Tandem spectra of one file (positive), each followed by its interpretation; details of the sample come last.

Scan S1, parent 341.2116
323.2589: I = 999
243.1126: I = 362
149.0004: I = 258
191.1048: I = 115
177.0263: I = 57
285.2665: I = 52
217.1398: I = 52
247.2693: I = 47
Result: Ion formula probably C22H29O3+. Another ion of the same compound would help confirm this. Much of the strong signal is not assigned to this ion. Observed at 78.4 min. CE 35.

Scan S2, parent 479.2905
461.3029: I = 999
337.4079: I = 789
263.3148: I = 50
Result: Ion formula probably C29H39N2O4+. Much of the strong signal is not assigned to this ion. Observed at 79.0 min. CE 35.

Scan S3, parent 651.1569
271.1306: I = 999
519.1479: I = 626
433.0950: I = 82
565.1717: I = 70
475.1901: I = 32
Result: Ion formula C29H31O17+; adduct and structure open. This scan alone may not settle the call. Observed at 78.3 min. CE 35.

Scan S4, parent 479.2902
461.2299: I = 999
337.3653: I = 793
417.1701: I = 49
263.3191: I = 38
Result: Ion formula probably C29H39N2O4+. Much of the strong signal is not assigned to this ion. Observed at 79.6 min. CE 35.

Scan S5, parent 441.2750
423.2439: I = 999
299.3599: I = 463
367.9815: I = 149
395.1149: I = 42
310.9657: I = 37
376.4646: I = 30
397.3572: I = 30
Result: Ion formula probably C27H33N6+. Observed at 78.3 min. CE 35.

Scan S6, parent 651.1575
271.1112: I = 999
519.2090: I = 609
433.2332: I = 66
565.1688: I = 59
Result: Ion formula C29H31O17+; adduct and structure open. This scan alone may not settle the call. Confidence 0.96. Observed at 78.3 min. CE 35.

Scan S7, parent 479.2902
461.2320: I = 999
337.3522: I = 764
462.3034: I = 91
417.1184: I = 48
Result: Ion formula probably C29H39N2O4+. Much of the strong signal is not assigned to this ion. Observed at 79.2 min. CE 35.

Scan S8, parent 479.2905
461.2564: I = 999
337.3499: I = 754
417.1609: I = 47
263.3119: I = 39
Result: Tentatively Dehydroemetine, CCC1=C(CC2NCCc3cc(OC)c(OC)cc32)CC2c3cc(OC)c(OC)cc3CCN2C1 (C29H38N2O4, [M+H]+). This scan alone may not settle the call. Confidence 0.58. Observed at 79.5 min. CE 35.
Structure candidates for C29H38N2O4 [M+H]+, most likely first: 0.58 Dehydroemetine, CCC1=C(CC2NCCc3cc(OC)c(OC)cc32)CC2c3cc(OC)c(OC)cc3CCN2C1; 0.42 not listed

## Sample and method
Listed for the study as a whole: Petroselinum crispum, blank sample
MS platform: LTQ-FT (Thermo Fisher Scientific)
Run details: organism: Petroselinum crispum; treatment: cultivation shelf grown, 15N labeled; tissue: shoot
Project: LC-MS analysis of parsley
